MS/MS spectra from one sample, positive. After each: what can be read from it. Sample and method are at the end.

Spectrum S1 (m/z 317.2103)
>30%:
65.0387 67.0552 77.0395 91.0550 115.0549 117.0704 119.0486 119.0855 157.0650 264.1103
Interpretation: Ion formula probably C20H29O3+. (p = 0.85). Retention time: 547 s.
Peaks: 157.0650 = C11H9O+; 119.0855 = C9H11+; 119.0486 = C8H7O+; 117.0704 = C9H9+; 115.0549 = C9H7+; 91.0550 = C7H7+; 65.0387 = C5H5+

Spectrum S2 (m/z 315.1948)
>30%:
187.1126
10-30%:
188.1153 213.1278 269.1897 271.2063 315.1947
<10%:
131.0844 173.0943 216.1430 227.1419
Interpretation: Ion formula C20H27O3+; adduct and structure open. Retention time: 547 s.

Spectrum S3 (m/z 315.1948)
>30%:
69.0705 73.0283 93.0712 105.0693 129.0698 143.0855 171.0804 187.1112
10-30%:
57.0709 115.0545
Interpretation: [M+H]+ of C20H26O3; a weak lead is CC(C)c1ccc2c(c1)C(=O)CC1C(C)(C(=O)O)CCCC21C or something close to it. (p = 0.57). Retention time: 547 s.
Peaks: 187.1112 = C13H15O+; 171.0804 = C12H11O+; 143.0855 = C11H11+; 129.0698 = C10H9+; 115.0545 = C9H7+; 105.0693 = C8H9+; 73.0283 = C3H5O2+; 69.0705 = C5H9+
Structure candidates for C20H26O3 [M+H]+, most likely first: CC(C)c1ccc2c(c1)C(=O)CC1C(C)(C(=O)O)CCCC21C (37%); something else (63%)

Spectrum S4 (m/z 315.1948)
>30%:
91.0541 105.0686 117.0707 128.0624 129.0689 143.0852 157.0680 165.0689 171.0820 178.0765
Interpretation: C20H27O3+; most likely C20H26O3 as [M+H]+. No structure assigned. Retention time: 547 s.

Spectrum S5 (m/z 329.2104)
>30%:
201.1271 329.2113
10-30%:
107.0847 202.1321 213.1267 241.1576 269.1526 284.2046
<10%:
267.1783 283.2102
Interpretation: C21H29O3+; most likely C21H28O3 as [M+H]+. No structure assigned. Likely class: Prenol lipids. (p = 0.80). Retention time: 548 s.
Peaks: 329.2113 = C21H29O3+ (precursor); 269.1526 = C18H21O2+; 241.1576 = C17H21O+; 213.1267 = C15H17O+; 201.1271 = C14H17O+; 107.0847 = C8H11+

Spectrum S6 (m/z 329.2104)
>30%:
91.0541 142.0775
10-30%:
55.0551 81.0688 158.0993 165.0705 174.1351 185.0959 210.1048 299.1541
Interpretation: Ion formula probably C21H29O3+. (p = 0.86). Retention time: 548 s.
Peaks: 185.0959 = C13H13O+; 165.0705 = C13H9+; 142.0775 = C11H10+•; 91.0541 = C7H7+; 81.0688 = C6H9+; 55.0551 = C4H7+

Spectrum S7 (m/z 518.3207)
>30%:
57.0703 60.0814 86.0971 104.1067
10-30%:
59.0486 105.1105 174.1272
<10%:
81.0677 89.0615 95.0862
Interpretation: Probably LPC 16:0, C24H50NO7P, as [M+Na]+. (p = 0.85). Retention time: 549 s.
Peaks: 174.1272 = C12H16N+; 104.1067 = C5H14NO+; 95.0862 = C7H11+; 86.0971 = C5H12N+; 60.0814 = C3H10N+; 59.0486 = C3H7O+; 57.0703 = C4H9+

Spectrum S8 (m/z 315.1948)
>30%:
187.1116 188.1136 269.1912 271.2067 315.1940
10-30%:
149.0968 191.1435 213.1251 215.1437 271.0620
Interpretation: [M+H]+ of C20H26O3; a weak lead is CC(C)c1ccc2c(c1)C(=O)CC1C(C)(C(=O)O)CCCC21C or something close to it. (p = 0.57). Retention time: 550 s.
Peaks: 315.1940 = C20H27O3+ (precursor); 215.1437 = C15H19O+; 191.1435 = C13H19O+; 187.1116 = C13H15O+; 149.0968 = C10H13O+
Structure candidates for C20H26O3 [M+H]+, most likely first: CC(C)c1ccc2c(c1)C(=O)CC1C(C)(C(=O)O)CCCC21C (21%); CC(C)c1ccc2c(c1)C(=O)CC1C(C)(OC=O)CCCC21C (3%); something else (76%)

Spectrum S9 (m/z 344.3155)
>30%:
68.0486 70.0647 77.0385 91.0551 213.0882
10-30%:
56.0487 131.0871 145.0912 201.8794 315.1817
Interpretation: Ion formula probably C20H42NO3+. Retention time: 550 s.

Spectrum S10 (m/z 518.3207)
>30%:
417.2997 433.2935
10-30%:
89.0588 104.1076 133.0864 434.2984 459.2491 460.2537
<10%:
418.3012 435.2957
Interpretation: A weak lead: LPC 16:0, C24H50NO7P, [M+Na]+. (p = 0.57). Retention time: 551 s.
Peaks: 104.1076 = C5H14NO+

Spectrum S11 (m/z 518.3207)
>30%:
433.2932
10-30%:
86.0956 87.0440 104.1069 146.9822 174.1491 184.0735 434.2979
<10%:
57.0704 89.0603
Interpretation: Ion formula probably C24H50NNaO7P+. Retention time: 551 s.

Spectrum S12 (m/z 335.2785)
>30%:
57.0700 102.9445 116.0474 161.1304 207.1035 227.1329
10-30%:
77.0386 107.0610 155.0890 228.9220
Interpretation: Ion formula C18H39O5+; adduct and structure open. This scan alone may not settle the call. Much of the strong signal is not assigned to this ion. Retention time: 554 s.

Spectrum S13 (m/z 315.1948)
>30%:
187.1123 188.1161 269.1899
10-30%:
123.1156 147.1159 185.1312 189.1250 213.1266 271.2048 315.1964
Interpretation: [M+H]+ of C20H26O3; a weak lead is CC(C)c1ccc2c(c1)C(=O)CC1C(C)(C(=O)O)CCCC21C or something close to it. (p = 0.57). Retention time: 554 s.
Peaks: 315.1964 = C20H27O3+ (precursor); 271.2048 = C19H27O+; 269.1899 = C19H25O+; 213.1266 = C15H17O+; 187.1123 = C13H15O+; 147.1159 = C11H15+
Structure candidates for C20H26O3 [M+H]+, most likely first: CC(C)c1ccc2c(c1)C(=O)CC1C(C)(C(=O)O)CCCC21C (27%); something else (73%)

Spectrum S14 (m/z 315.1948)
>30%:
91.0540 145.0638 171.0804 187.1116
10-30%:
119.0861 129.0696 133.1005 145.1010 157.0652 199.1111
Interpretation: [M+H]+ of C20H26O3; probably CC(C)c1ccc2c(c1)C(=O)CC1C(C)(C(=O)O)CCCC21C or a near isomer. (p = 0.73). Retention time: 555 s.
Peaks: 199.1111 = C14H15O+; 187.1116 = C13H15O+; 171.0804 = C12H11O+; 157.0652 = C11H9O+; 145.1010 = C11H13+; 145.0638 = C10H9O+; 133.1005 = C10H13+; 129.0696 = C10H9+; 119.0861 = C9H11+; 91.0540 = C7H7+
Structure candidates for C20H26O3 [M+H]+, most likely first: CC(C)c1ccc2c(c1)C(=O)CC1C(C)(C(=O)O)CCCC21C (32%); CC(C)c1ccc2c(c1)C(=O)CC1C(C)(OC=O)CCCC21C (14%); CC(C)c1ccc2c(c1)CC(=O)C1C(C)(C(=O)O)CCCC21C (8%); CC(C)c1c(O)ccc2c1C=CC1C(C)(C(=O)O)CCCC21C (4%); CC(C)c1cc2c(cc1O)C1(C)CCCC(C)(C=O)C1CC2=O (4%); something else (38%)

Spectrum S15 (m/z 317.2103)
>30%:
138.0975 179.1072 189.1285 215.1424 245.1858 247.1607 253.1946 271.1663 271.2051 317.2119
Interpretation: C20H29O3+; most likely C20H28O3 as [M+H]+. No structure assigned. Retention time: 555 s.

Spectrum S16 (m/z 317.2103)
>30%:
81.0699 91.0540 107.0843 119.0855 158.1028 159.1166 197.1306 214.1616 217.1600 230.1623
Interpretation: Ion formula C20H29O3+; adduct and structure open. Retention time: 555 s.

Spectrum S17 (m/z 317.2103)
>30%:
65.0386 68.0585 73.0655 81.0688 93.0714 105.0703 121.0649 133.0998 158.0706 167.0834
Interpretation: Ion formula C20H29O3+; adduct and structure open. Retention time: 555 s.

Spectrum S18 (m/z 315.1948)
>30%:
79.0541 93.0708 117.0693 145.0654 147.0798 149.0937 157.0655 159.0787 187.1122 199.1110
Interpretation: C20H27O3+; most likely C20H26O3 as [M+H]+. No structure assigned. Retention time: 556 s.

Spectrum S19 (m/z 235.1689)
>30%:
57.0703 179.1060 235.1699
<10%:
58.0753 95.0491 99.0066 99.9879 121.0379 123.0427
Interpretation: [M+H]+ of C15H22O2, probably 3,5-Ditert-butyl-4-hydroxybenzaldehyde, CC(C)(C)c1cc(C=O)cc(C(C)(C)C)c1O. (p = 0.87). Retention time: 557 s.
Peaks: 235.1699 = C15H23O2+ (precursor); 179.1060 = C11H15O2+ (*c1cc(C=O)cc(C(C)(C)C)c1O); 95.0491 = C6H7O+; 57.0703 = C4H9+ (*C(C)(C)C)
Structure candidates for C15H22O2 [M+H]+, most likely first: 3,5-Ditert-butyl-4-hydroxybenzaldehyde, CC(C)(C)c1cc(C=O)cc(C(C)(C)C)c1O (87%); 3,5-Di-tert-butylsalicylaldehyde, CC(C)(C)c1cc(C=O)c(O)c(C(C)(C)C)c1 (6%); something else (7%)

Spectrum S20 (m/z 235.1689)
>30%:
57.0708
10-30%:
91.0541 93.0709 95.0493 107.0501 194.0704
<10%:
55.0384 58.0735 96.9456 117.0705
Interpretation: [M+H]+ of C15H22O2; best candidate, uncertain: 3,5-Ditert-butyl-4-hydroxybenzaldehyde, CC(C)(C)c1cc(C=O)cc(C(C)(C)C)c1O. (p = 0.56). Retention time: 557 s.
Peaks: 117.0705 = C9H9+; 95.0493 = C6H7O+; 91.0541 = C7H7+; 57.0708 = C4H9+
Structure candidates for C15H22O2 [M+H]+, most likely first: 3,5-Ditert-butyl-4-hydroxybenzaldehyde, CC(C)(C)c1cc(C=O)cc(C(C)(C)C)c1O (56%); 3,5-Di-tert-butylsalicylaldehyde, CC(C)(C)c1cc(C=O)c(O)c(C(C)(C)C)c1 (13%); something else (31%)

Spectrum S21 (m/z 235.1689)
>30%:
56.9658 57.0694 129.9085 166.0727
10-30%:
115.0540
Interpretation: C15H23O2+; most likely C15H22O2 as [M+H]+. No structure assigned. Much of the strong signal is not assigned to this ion. Retention time: 557 s.

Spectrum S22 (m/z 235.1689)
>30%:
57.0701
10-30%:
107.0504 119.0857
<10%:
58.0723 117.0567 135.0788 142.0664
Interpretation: C15H23O2+; most likely C15H22O2 as [M+H]+. No structure assigned. (p = 0.83). Retention time: 558 s.
Peaks: 119.0857 = C9H11+; 57.0701 = C4H9+
Structure candidates for C15H22O2 [M+H]+, most likely first: 3,5-Ditert-butyl-4-hydroxybenzaldehyde, CC(C)(C)c1cc(C=O)cc(C(C)(C)C)c1O (30%); 3,5-Di-tert-butylsalicylaldehyde, CC(C)(C)c1cc(C=O)c(O)c(C(C)(C)C)c1 (9%); something else (61%)

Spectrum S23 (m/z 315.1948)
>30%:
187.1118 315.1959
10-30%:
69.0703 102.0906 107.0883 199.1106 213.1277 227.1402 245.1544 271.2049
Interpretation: [M+H]+ of C20H26O3; a weak lead is CC(C)c1ccc2c(c1)C(=O)CC1C(C)(C(=O)O)CCCC21C or something close to it. Likely class: Prenol lipids. (p = 0.57). Retention time: 558 s.
Peaks: 315.1959 = C20H27O3+ (precursor); 271.2049 = C19H27O+; 213.1277 = C15H17O+; 199.1106 = C14H15O+; 187.1118 = C13H15O+; 69.0703 = C5H9+
Structure candidates for C20H26O3 [M+H]+, most likely first: CC(C)c1ccc2c(c1)C(=O)CC1C(C)(C(=O)O)CCCC21C (31%); something else (69%)

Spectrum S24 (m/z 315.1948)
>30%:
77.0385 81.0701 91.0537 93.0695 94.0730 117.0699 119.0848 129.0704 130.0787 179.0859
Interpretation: C20H27O3+; most likely C20H26O3 as [M+H]+. No structure assigned. (p = 0.75). Retention time: 558 s.
Peaks: 129.0704 = C10H9+; 119.0848 = C9H11+; 117.0699 = C9H9+; 93.0695 = C7H9+; 91.0537 = C7H7+; 81.0701 = C6H9+; 77.0385 = C6H5+

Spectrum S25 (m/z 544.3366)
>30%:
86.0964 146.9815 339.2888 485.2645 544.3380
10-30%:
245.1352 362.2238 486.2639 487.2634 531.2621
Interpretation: C26H52NNaO7P+; most likely C26H52NO7P as [M+Na]+. No structure assigned. Likely class: Glycerophospholipids. (p = 0.91). Retention time: 558 s.
Peaks: 544.3380 = C26H52NNaO7P+ (precursor); 485.2645 = C23H43NaO7P+; 339.2888 = C21H39O3+; 146.9815 = C2H5NaO4P+; 86.0964 = C5H12N+

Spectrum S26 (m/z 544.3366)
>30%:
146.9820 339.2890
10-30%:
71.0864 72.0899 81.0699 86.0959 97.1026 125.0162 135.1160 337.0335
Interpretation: A weak lead: LPC 18:1 or its isomer PC O-18:1, C26H52NO7P, [M+Na]+. (p = 0.63). Retention time: 558 s.
Peaks: 339.2890 = C21H39O3+; 146.9820 = C2H5NaO4P+; 135.1160 = C10H15+; 86.0959 = C5H12N+; 81.0699 = C6H9+; 71.0864 = C5H11+

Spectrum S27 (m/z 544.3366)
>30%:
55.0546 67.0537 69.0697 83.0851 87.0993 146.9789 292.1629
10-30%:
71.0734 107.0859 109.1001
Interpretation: C26H52NNaO7P+; most likely C26H52NO7P as [M+Na]+. No structure assigned. This scan alone may not settle the call. (p = 0.71). Retention time: 558 s.
Peaks: 109.1001 = C8H13+; 107.0859 = C8H11+; 83.0851 = C6H11+; 69.0697 = C5H9+; 67.0537 = C5H7+; 55.0546 = C4H7+

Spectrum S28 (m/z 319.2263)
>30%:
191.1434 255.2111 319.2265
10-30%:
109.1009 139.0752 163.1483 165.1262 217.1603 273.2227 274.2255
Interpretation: C20H31O3+; most likely C20H30O3 as [M+H]+. No structure assigned. This scan alone may not settle the call. (p = 0.93). Retention time: 559 s.
Peaks: 319.2265 = C20H31O3+ (precursor); 255.2111 = C19H27+; 191.1434 = C13H19O+; 165.1262 = C11H17O+; 163.1483 = C12H19+; 139.0752 = C8H11O2+; 109.1009 = C8H13+
Structure candidates for C20H30O3 [M+H]+, most likely first: Steviol, C=C1CC23CCC4C(C)(C(=O)O)CCCC4(C)C2CCC1(O)C3 (14%); Galanolactone, CC1(C)CCCC2(C)C1CCC1(CO1)C2CC=C1CCOC1=O (3%); something else (83%)

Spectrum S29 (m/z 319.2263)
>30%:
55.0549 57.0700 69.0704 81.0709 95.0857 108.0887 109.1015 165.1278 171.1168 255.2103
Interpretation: Losses from the precursor: CH2O2 + H2O to 255.2103. Small ions: 171.1168 C13H15+, 109.1015 C8H13+, 95.0857 C7H11+, 57.0700 C4H9+. No formula scored well. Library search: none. Retention time: 559 s.

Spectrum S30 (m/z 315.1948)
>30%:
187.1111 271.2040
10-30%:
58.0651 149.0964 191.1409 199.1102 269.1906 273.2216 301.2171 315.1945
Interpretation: [M+H]+ of C20H26O3; a weak lead is CC(C)c1ccc2c(c1)C(=O)CC1C(C)(C(=O)O)CCCC21C or something close to it. (p = 0.57). Retention time: 560 s.
Peaks: 315.1945 = C20H27O3+ (precursor); 269.1906 = C19H25O+; 187.1111 = C13H15O+; 149.0964 = C10H13O+
Structure candidates for C20H26O3 [M+H]+, most likely first: CC(C)c1ccc2c(c1)C(=O)CC1C(C)(C(=O)O)CCCC21C (13%); CC(C)c1ccc2c(c1)C(=O)CC1C(C)(OC=O)CCCC21C (6%); something else (81%)

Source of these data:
Species: Tolypocladium inflatum
Mass spectrometer: 6545 Q-TOF LC/MS
Preparation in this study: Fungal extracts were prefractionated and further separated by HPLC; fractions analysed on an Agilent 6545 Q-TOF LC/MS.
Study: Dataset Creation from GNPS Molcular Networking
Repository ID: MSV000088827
